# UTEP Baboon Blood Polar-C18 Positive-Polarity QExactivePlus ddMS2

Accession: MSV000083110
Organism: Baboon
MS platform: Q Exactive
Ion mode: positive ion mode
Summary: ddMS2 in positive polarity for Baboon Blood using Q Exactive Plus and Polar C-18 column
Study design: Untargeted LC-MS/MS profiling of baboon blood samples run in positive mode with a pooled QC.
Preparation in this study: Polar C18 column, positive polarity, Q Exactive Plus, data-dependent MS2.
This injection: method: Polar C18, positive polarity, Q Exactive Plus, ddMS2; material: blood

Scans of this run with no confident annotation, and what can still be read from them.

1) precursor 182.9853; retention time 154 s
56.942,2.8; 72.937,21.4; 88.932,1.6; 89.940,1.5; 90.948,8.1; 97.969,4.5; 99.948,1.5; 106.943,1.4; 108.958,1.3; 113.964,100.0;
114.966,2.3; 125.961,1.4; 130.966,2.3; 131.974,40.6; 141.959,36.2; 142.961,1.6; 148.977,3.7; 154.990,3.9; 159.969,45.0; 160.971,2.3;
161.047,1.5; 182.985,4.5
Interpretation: Likely inorganic or metal-containing ion.

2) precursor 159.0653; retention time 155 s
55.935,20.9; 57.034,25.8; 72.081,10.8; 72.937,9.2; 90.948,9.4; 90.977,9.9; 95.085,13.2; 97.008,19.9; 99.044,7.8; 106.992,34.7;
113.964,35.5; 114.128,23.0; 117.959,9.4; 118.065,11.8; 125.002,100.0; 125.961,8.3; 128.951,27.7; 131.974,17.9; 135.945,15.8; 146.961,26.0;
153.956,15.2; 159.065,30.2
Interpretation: Tentative composition C7H11O4+. This scan alone may not settle the call. Some main peaks are unassigned, so the spectrum may be mixed.

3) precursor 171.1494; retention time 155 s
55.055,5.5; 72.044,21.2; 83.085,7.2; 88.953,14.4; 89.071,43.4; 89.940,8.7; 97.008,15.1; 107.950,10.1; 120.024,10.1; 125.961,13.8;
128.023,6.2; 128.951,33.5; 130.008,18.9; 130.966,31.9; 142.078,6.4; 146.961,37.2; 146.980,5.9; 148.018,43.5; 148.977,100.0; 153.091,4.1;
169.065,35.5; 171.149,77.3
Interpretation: Tentative composition C9H19N2O+.

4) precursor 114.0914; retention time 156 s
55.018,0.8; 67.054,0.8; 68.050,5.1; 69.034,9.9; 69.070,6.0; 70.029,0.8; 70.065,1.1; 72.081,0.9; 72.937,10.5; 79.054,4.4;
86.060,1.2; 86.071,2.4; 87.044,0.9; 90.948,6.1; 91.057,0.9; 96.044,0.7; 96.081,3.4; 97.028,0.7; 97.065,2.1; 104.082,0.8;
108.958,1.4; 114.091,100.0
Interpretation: Likely formula C6H11NO ([M+H]+, ion C6H12NO+).
Possible structures for C6H11NO [M+H]+ (probability): Caprolactam, OC1=NCCCCC1 (0.25); 3-iminohexan-2-one, CCCC(=N)C(C)=O (0.05); none of these (0.70)
Peak formulas, by exact mass: 114.091 C6H12NO+ precursor; 97.065 C6H9O+ (loss of NH3); 96.081 C6H10N+ (loss of H2O); 86.060 C4H8NO+ (loss of C2H4); 79.054 C6H7+ (loss of H2O + NH3); 72.081 C4H10N+ (loss of C2H2O); 70.065 C4H8N+ (loss of C2H4O); 70.029 C3H4NO+ (loss of C3H8); 69.070 C5H9+ (loss of CH3NO); 69.034 C4H5O+ (loss of C2H7N); 68.050 C4H6N+ (loss of C2H6O); 67.054 C5H7+ (loss of CH5NO); 55.018 C3H3O+ (loss of C3H9N)

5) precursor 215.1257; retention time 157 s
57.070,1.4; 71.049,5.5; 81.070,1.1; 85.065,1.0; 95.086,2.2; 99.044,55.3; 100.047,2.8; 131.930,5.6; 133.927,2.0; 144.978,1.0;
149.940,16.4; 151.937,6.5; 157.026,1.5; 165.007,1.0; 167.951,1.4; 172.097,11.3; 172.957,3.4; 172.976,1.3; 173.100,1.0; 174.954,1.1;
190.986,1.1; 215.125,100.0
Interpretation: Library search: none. No formula scored well. Fragments with one fitting formula: 172.097 C8H14NO3+.

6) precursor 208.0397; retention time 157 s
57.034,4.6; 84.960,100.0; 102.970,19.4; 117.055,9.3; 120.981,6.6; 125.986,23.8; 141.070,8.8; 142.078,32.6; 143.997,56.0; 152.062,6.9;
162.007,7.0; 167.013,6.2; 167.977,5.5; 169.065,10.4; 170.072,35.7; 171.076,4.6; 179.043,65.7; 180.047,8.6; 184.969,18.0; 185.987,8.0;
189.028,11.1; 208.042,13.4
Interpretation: Likely inorganic or metal-containing ion. This scan alone may not settle the call.

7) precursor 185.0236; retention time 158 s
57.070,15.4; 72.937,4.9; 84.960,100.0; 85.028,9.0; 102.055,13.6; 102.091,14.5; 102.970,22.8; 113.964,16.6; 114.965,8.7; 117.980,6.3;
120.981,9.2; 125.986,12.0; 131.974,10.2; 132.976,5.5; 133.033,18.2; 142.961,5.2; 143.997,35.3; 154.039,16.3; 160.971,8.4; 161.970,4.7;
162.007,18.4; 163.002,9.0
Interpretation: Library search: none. No formula scored well.

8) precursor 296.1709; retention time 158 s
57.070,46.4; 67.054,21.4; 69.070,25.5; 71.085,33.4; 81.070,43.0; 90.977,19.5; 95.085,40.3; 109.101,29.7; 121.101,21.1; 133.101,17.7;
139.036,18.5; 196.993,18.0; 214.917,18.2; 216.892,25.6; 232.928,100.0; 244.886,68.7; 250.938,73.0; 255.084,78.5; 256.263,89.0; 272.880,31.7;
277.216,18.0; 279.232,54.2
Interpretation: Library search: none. No formula scored well. Fragments with one fitting formula: 95.085 C7H11+, 81.070 C6H9+, 71.085 C5H11+, 69.070 C5H9+, 67.054 C5H7+, 57.070 C4H9+.

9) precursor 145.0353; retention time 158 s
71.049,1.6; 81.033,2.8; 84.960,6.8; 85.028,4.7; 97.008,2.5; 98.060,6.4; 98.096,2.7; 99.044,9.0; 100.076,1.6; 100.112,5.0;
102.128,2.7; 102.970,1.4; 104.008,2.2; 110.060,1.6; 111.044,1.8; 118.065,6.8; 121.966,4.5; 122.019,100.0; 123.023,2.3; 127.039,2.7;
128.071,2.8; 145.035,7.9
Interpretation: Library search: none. No formula scored well. Fragments with one fitting formula: 99.044 C5H7O2+.

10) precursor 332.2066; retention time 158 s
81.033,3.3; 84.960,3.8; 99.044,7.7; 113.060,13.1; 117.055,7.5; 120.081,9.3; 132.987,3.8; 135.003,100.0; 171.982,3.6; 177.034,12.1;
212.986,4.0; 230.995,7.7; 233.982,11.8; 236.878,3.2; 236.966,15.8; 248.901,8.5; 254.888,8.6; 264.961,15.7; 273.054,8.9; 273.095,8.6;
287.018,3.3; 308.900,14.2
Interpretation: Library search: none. No formula scored well. Fragments with one fitting formula: 120.081 C8H10N+, 117.055 C5H9O3+, 113.060 C6H9O2+, 99.044 C5H7O2+.

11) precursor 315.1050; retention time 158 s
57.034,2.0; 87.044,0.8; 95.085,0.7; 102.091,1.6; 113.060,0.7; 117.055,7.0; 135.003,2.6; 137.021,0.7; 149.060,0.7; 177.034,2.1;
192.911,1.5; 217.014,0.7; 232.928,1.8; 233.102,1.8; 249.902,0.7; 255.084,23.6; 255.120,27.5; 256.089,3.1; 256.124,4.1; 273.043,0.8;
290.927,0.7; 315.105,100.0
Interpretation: Likely formula C12H20O8 ([M+Na]+, ion C12H20NaO8+). This scan alone may not settle the call.
Peak formulas, by exact mass: 315.105 C12H20NaO8+ precursor; 255.084 C10H16NaO6+ (loss of C2H4O2); 233.102 C10H17O6+ (loss of C2H3NaO2); 117.055 C5H9O3+ (loss of C7H11NaO5); 57.034 C3H5O+

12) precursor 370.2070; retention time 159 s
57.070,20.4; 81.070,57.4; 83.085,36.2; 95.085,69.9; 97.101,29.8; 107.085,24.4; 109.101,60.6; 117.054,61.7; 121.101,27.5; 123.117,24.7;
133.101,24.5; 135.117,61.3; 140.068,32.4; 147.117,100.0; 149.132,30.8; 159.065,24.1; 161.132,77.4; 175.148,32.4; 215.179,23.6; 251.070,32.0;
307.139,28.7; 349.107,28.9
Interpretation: Tentative composition C15H32NO9+. This spectrum alone may not be enough to confirm it.
Peak formulas, by exact mass: 307.139 C13H23O8+ (loss of C2H9NO); 175.148 C13H19+ (loss of C2H13NO9); 161.132 C12H17+; 159.065 C7H11O4+; 149.132 C11H17+; 147.117 C11H15+; 135.117 C10H15+; 133.101 C10H13+; 123.117 C9H15+; 121.101 C9H13+; 117.054 C5H9O3+; 109.101 C8H13+; 107.085 C8H11+; 97.101 C7H13+; 95.085 C7H11+; 83.085 C6H11+; 81.070 C6H9+; 57.070 C4H9+

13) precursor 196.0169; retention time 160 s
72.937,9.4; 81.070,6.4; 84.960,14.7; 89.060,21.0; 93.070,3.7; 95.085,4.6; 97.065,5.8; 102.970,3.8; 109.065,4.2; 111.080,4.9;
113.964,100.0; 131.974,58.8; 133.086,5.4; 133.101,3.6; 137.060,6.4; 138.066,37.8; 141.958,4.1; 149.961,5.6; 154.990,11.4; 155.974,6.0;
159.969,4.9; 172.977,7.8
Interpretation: Reads as iron adduct ion (FeC6H10N3O+).

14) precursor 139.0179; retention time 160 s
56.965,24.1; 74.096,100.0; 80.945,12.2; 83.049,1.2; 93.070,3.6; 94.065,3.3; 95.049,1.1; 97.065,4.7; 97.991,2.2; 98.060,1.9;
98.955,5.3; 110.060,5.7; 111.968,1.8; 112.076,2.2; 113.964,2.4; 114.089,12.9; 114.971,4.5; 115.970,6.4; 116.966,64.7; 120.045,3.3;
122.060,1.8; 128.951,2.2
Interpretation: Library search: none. No formula scored well.

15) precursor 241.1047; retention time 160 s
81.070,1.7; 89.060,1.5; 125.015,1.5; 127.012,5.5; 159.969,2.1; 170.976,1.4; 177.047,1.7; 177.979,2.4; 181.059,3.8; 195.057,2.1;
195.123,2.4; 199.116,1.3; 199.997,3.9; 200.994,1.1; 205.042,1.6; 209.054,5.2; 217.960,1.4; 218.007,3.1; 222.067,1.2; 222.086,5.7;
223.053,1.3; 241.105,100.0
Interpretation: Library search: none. No formula scored well. Fragments with one fitting formula: 89.060 C4H9O2+, 81.070 C6H9+. Often a marker: 89.060 (polyethylene glycol unit); isomers are possible.

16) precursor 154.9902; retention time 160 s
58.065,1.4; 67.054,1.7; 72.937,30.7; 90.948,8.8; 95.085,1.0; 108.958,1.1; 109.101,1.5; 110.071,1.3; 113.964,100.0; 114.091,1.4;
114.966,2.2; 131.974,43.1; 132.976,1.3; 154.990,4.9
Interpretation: Likely inorganic or metal-containing ion.

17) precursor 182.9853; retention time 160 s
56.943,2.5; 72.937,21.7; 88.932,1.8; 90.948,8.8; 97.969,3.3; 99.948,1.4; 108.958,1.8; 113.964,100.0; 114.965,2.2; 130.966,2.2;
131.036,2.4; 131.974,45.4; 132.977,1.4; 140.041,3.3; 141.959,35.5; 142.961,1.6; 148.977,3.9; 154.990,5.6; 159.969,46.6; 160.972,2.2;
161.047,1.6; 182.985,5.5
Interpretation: Likely inorganic or metal-containing ion.

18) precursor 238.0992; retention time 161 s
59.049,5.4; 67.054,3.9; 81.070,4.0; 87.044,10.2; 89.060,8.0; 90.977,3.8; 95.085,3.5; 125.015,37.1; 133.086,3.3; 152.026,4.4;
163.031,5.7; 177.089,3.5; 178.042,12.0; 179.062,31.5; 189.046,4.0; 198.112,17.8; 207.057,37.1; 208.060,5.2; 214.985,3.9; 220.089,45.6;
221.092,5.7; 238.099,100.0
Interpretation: Likely Ketamine, CNC1(c2ccccc2Cl)CCCCC1=O (C13H16ClNO, [M+H]+). Likely class: Benzene and substituted derivatives.
Possible structures for C13H16ClNO [M+H]+ (probability): Ketamine, CNC1(c2ccccc2Cl)CCCCC1=O (0.81); 1-(2-Chloro-N-methylbenzimidoyl)cyclopentanol, CN=C(c1ccccc1Cl)C1(O)CCCC1 (0.05); 1-(2-chlorophenyl)-2-methyliminocyclohexan-1-ol, CN=C1CCCCC1(O)c1ccccc1Cl (0.04); none of these (0.10)
Peak formulas, by exact mass: 238.099 C13H17ClNO+ precursor; 220.089 C13H15ClN+ (loss of H2O); 207.057 C12H12ClO+ (loss of CH5N); 189.046 C12H10Cl+ (loss of CH7NO); 179.062 C11H12Cl+ (loss of C2H5NO); 178.042 C10H9ClN+ (loss of C3H8O); 163.031 C10H8Cl+ (loss of C3H9NO); 152.026 C8H7ClN+ (loss of C5H10O); 125.015 C7H6Cl+ chlorobenzyl; 95.085 C7H11+ (loss of C6H6ClNO); 81.070 C6H9+ (loss of C7H8ClNO); 67.054 C5H7+ (loss of C8H10ClNO); 59.049 C3H7O+ (loss of C10H10ClN)

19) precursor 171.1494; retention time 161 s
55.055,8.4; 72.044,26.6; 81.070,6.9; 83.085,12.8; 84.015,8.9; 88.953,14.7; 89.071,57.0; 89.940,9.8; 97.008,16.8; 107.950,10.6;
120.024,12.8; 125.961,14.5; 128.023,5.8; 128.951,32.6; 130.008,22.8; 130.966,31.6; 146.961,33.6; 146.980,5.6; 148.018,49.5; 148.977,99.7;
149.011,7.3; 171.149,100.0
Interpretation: Tentative composition C9H19N2O+. Some main peaks are unassigned, so the spectrum may be mixed.

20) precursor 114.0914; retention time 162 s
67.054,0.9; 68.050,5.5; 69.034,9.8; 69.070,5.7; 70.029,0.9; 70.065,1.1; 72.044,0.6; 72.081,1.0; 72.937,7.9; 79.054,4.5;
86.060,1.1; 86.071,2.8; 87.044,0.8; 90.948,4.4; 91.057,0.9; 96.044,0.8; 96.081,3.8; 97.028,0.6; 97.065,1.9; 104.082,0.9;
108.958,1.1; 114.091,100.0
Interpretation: Tentatively Caprolactam, OC1=NCCCCC1 (C6H11NO, [M+H]+).
Possible structures (probability): Caprolactam, OC1=NCCCCC1 as [M+H]+ (0.67); Aminocaproic acid, NCCCCCC(=O)O as [M+H-H2O]+ (0.04); none of these (0.29)
Peak formulas, by exact mass: 114.091 C6H12NO+ precursor; 97.065 C6H9O+ (loss of NH3); 96.081 C6H10N+ (loss of H2O); 86.060 C4H8NO+ (loss of C2H4); 79.054 C6H7+ (loss of H2O + NH3); 72.081 C4H10N+ (loss of C2H2O); 72.044 C3H6NO+ (loss of C3H6); 70.065 C4H8N+ (loss of C2H4O); 70.029 C3H4NO+ (loss of C3H8); 69.070 C5H9+ (loss of CH3NO); 69.034 C4H5O+ (loss of C2H7N); 68.050 C4H6N+ (loss of C2H6O); 67.054 C5H7+ (loss of CH5NO)

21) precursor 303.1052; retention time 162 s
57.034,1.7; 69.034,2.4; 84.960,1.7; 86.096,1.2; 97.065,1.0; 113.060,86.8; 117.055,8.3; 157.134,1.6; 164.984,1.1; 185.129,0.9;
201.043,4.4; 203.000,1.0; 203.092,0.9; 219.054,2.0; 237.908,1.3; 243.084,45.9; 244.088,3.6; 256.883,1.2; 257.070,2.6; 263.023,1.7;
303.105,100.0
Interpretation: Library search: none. Formula candidates: C11H20NaO8+, score 0.21. Losses from the precursor: C2H4O2 to 243.084. Fragments with one fitting formula: 117.055 C5H9O3+, 113.060 C6H9O2+.

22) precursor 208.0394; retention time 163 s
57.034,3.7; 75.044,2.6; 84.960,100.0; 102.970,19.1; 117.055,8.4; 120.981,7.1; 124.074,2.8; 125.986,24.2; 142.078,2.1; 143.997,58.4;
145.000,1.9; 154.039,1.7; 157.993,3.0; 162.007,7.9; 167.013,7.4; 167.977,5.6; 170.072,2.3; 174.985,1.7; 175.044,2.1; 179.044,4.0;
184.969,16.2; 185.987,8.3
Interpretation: Reads as calcium adduct ion (CaC7H10N3O2+).
